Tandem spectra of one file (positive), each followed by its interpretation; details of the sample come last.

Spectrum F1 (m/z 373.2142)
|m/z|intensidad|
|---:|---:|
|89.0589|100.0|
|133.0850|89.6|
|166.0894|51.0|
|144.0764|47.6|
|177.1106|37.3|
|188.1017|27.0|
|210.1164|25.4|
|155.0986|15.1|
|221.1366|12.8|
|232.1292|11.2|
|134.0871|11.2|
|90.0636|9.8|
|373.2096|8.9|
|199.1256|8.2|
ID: Reads as magnesium adduct ion (MgC11H33N4O8+). It comes off at 189 s.

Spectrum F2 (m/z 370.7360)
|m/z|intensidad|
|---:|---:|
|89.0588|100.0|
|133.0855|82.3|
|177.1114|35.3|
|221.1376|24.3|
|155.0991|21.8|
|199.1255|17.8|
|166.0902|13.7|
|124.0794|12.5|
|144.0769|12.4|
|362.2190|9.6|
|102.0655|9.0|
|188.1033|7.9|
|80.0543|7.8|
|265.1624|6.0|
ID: Fragments with one fitting formula: 102.0655 C3H8N3O+, 89.0588 C4H9O2+. Possible markers: 89.0588 (polyethylene glycol unit). It comes off at 189 s.

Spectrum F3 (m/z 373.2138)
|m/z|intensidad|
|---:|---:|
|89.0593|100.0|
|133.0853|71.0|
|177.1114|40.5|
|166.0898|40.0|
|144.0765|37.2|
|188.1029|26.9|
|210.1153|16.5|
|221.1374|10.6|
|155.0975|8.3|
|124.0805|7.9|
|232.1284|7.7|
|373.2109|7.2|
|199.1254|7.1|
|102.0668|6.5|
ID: Reads as magnesium adduct ion (MgC11H33N4O8+). It comes off at 188 s.

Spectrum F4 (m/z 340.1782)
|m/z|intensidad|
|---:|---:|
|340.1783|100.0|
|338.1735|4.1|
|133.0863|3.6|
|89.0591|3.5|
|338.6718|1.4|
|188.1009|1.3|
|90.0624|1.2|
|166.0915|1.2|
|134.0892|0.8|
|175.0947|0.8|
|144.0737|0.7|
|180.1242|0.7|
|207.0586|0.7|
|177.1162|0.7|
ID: Fragments with one fitting formula: 89.0591 C4H9O2+. Possible markers: 89.0591 (polyethylene glycol unit). It comes off at 181 s.

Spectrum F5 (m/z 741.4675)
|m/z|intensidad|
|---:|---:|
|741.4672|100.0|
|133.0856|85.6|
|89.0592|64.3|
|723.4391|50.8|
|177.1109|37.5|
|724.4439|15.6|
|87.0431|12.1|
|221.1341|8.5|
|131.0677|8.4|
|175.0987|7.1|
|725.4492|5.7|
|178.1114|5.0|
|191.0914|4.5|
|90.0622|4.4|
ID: Fragments with one fitting formula: 89.0592 C4H9O2+, 87.0431 C4H7O2+. Possible markers: 89.0592 (polyethylene glycol unit). It comes off at 190 s.

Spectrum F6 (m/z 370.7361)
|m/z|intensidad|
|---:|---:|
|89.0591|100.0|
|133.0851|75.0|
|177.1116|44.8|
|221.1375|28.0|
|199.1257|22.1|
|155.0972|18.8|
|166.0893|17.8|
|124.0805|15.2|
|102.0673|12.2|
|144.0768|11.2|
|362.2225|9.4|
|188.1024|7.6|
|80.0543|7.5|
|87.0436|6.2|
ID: Fragments with one fitting formula: 89.0591 C4H9O2+, 87.0436 C4H7O2+. Possible markers: 89.0591 (polyethylene glycol unit). It comes off at 188 s.

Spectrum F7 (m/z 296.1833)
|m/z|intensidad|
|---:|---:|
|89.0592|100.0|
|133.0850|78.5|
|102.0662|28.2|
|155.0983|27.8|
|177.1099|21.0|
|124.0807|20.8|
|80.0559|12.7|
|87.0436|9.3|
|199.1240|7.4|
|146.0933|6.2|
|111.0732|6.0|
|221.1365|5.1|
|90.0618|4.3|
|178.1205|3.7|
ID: Fragments with one fitting formula: 89.0592 C4H9O2+, 87.0436 C4H7O2+. Possible markers: 89.0592 (polyethylene glycol unit). It comes off at 176 s.

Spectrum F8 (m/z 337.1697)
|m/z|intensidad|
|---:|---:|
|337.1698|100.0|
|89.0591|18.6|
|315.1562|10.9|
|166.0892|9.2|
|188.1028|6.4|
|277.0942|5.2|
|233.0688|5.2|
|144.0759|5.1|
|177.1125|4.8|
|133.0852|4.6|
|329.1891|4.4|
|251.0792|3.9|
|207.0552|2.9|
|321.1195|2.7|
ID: Fragments with one fitting formula: 144.0759 C5H10N3O2+, 89.0591 C4H9O2+. Possible markers: 89.0591 (polyethylene glycol unit). It comes off at 181 s.

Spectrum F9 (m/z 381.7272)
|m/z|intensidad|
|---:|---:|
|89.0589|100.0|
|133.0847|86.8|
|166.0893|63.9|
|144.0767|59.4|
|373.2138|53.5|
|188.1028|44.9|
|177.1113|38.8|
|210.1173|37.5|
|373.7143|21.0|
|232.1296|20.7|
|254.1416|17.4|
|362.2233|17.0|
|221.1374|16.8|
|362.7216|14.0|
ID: Fragments with one fitting formula: 89.0589 C4H9O2+. Possible markers: 89.0589 (polyethylene glycol unit). It comes off at 188 s.

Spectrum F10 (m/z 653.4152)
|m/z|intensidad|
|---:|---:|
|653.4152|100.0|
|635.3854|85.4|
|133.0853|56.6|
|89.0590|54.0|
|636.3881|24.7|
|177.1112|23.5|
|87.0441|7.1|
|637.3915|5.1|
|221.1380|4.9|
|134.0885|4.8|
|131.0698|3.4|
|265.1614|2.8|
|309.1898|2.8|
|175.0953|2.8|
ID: Fragments with one fitting formula: 89.0590 C4H9O2+, 87.0441 C4H7O2+. Possible markers: 89.0590 (polyethylene glycol unit). It comes off at 182 s.

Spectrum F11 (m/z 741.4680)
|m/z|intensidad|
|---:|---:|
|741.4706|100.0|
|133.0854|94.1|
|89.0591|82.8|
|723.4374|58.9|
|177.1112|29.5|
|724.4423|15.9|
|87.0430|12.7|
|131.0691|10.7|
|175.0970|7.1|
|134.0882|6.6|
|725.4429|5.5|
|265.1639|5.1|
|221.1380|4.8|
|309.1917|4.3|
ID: Fragments with one fitting formula: 89.0591 C4H9O2+, 87.0430 C4H7O2+. Possible markers: 89.0591 (polyethylene glycol unit). It comes off at 188 s.

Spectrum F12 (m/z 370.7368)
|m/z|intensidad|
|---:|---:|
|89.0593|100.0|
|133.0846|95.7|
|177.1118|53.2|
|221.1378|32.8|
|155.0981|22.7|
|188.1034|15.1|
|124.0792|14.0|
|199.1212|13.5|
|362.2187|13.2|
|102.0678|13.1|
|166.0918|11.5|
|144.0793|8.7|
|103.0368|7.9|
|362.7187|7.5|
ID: Fragments with one fitting formula: 144.0793 C10H10N+, 89.0593 C4H9O2+. Possible markers: 89.0593 (polyethylene glycol unit). It comes off at 190 s.

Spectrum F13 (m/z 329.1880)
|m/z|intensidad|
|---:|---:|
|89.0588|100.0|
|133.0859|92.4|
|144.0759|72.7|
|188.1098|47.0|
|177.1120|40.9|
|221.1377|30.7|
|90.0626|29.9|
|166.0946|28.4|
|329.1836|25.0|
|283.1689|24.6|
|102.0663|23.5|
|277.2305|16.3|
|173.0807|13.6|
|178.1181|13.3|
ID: Fragments with one fitting formula: 144.0759 C5H10N3O2+, 89.0588 C4H9O2+. Possible markers: 89.0588 (polyethylene glycol unit). It comes off at 183 s.

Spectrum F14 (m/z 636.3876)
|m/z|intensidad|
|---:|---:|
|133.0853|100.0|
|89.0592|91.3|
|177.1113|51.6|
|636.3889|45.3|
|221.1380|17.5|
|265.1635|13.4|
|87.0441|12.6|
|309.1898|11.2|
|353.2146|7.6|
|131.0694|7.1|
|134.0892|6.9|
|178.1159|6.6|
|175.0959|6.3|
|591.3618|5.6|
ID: Fragments with one fitting formula: 89.0592 C4H9O2+, 87.0441 C4H7O2+. Possible markers: 89.0592 (polyethylene glycol unit). It comes off at 181 s.

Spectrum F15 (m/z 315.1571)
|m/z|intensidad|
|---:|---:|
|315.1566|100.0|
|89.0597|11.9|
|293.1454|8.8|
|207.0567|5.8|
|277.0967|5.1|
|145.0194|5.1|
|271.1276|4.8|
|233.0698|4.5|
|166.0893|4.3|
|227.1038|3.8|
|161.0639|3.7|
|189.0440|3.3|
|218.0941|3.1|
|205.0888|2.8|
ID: Tentative composition C19H23O4+. A better scan would help confirm this. It comes off at 179 s.

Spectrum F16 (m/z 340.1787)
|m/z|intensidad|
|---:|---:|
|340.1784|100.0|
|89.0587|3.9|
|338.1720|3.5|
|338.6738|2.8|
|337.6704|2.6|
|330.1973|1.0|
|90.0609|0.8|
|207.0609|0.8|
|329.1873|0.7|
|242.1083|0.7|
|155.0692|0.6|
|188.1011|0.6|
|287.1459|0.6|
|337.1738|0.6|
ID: Fragments with one fitting formula: 89.0587 C4H9O2+. Possible markers: 89.0587 (polyethylene glycol unit). It comes off at 180 s.

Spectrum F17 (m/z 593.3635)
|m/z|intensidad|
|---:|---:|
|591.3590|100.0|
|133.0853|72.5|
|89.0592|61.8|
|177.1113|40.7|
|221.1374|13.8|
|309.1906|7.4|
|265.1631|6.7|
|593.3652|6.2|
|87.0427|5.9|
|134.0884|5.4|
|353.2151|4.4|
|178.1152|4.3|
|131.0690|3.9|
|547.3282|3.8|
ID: Fragments with one fitting formula: 89.0592 C4H9O2+, 87.0427 C4H7O2+. Possible markers: 89.0592 (polyethylene glycol unit). It comes off at 177 s.

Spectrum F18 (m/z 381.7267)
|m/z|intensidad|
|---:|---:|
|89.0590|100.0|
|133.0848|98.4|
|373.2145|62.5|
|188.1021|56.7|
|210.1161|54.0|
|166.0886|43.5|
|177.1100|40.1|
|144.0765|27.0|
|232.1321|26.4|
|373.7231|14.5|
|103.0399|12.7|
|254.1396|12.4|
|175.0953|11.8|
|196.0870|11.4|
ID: Fragments with one fitting formula: 89.0590 C4H9O2+. Possible markers: 89.0590 (polyethylene glycol unit). It comes off at 190 s.

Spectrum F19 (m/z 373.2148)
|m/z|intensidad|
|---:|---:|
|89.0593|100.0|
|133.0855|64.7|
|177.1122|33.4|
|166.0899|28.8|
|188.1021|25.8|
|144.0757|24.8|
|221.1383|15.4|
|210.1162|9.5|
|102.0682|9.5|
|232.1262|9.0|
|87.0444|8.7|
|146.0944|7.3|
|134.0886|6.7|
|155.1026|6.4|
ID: Reads as magnesium adduct ion (MgC11H33N4O8+). It comes off at 187 s.

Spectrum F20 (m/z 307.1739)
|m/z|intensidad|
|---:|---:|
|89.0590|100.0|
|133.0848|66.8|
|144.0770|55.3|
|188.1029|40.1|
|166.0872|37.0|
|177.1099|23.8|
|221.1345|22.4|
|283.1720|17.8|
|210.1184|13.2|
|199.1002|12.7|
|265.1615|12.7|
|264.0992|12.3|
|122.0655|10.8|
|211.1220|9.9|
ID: Losses from the precursor: C2H2O to 265.1615. Fragments with one fitting formula: 89.0590 C4H9O2+. Possible markers: 89.0590 (polyethylene glycol unit). Ranked ion formulas (unconfirmed): C14H27O7+ (score 0.11, explains 36%). It comes off at 177 s.

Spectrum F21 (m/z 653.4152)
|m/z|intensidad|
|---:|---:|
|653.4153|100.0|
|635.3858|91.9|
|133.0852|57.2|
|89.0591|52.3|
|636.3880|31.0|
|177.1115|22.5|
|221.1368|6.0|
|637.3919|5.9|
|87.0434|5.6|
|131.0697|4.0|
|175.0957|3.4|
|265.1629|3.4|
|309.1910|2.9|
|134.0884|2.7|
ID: Fragments with one fitting formula: 89.0591 C4H9O2+, 87.0434 C4H7O2+. Possible markers: 89.0591 (polyethylene glycol unit). It comes off at 180 s.

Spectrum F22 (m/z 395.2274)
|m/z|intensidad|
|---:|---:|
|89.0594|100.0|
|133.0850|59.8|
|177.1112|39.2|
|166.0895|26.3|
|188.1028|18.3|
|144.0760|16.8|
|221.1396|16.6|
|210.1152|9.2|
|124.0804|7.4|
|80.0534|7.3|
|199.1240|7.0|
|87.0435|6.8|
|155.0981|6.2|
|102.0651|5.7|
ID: Tentative composition C18H35O9+. Another ion of the same compound would help confirm this. It comes off at 190 s.
Peak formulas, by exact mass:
- 87.0435: C4H7O2+
- 89.0594: C4H9O2+

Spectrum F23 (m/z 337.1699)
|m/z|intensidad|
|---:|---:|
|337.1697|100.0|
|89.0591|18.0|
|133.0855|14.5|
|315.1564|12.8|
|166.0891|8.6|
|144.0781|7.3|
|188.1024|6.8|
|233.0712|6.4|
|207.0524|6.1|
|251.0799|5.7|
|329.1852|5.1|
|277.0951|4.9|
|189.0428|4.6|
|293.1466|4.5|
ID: Fragments with one fitting formula: 89.0591 C4H9O2+. Possible markers: 89.0591 (polyethylene glycol unit). It comes off at 180 s.

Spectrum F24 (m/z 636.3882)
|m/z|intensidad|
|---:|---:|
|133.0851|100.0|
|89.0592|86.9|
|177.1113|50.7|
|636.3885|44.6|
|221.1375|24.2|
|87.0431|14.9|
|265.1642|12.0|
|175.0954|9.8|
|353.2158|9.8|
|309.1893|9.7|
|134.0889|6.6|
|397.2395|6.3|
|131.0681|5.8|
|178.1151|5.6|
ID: Fragments with one fitting formula: 89.0592 C4H9O2+, 87.0431 C4H7O2+. Possible markers: 89.0592 (polyethylene glycol unit). It comes off at 182 s.

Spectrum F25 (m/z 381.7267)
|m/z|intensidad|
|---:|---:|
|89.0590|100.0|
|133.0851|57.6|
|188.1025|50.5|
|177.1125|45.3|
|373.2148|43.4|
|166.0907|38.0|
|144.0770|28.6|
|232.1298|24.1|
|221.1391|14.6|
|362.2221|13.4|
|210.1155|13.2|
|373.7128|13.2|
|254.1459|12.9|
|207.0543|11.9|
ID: Fragments with one fitting formula: 89.0590 C4H9O2+. Possible markers: 89.0590 (polyethylene glycol unit). It comes off at 187 s.

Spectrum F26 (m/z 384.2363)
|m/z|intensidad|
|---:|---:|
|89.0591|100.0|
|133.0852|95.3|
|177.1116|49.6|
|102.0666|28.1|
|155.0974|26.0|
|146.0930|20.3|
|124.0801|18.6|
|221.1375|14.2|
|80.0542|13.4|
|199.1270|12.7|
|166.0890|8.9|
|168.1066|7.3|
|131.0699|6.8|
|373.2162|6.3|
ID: Fragments with one fitting formula: 89.0591 C4H9O2+. Possible markers: 89.0591 (polyethylene glycol unit). Ranked ion formulas (unconfirmed): C20H34NO6+ (score 0.14, explains 56%). It comes off at 190 s.

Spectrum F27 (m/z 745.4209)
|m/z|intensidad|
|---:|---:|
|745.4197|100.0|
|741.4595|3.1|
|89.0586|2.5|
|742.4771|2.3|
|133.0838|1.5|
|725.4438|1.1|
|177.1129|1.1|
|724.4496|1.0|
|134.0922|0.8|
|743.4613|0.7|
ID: Tentative composition C32H66NaO17+. A better scan would help confirm this. It comes off at 187 s.

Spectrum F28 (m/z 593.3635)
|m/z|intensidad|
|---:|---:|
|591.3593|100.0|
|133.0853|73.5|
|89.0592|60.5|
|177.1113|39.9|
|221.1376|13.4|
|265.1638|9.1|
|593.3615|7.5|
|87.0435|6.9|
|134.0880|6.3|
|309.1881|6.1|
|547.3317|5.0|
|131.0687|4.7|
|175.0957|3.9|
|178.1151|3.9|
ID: Fragments with one fitting formula: 89.0592 C4H9O2+, 87.0435 C4H7O2+. Possible markers: 89.0592 (polyethylene glycol unit). It comes off at 178 s.

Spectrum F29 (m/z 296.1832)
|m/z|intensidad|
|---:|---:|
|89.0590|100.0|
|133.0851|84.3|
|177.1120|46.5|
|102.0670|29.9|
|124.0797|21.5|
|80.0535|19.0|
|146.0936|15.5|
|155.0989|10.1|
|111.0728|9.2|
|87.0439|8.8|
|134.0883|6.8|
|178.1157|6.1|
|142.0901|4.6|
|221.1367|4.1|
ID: Fragments with one fitting formula: 89.0590 C4H9O2+, 87.0439 C4H7O2+. Possible markers: 89.0590 (polyethylene glycol unit). It comes off at 177 s.

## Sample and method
Species: Homo sapiens
Mass spectrometer: maXis impact HD
Study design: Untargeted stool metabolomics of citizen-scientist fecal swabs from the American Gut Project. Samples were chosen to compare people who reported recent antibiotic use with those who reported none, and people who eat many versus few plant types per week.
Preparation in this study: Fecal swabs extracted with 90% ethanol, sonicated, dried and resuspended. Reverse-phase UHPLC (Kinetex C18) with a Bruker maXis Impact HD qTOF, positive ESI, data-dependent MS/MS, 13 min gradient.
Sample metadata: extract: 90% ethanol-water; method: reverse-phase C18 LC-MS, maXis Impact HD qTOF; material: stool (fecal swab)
Dataset: American Gut Phase 1 - Metabolomics
Repository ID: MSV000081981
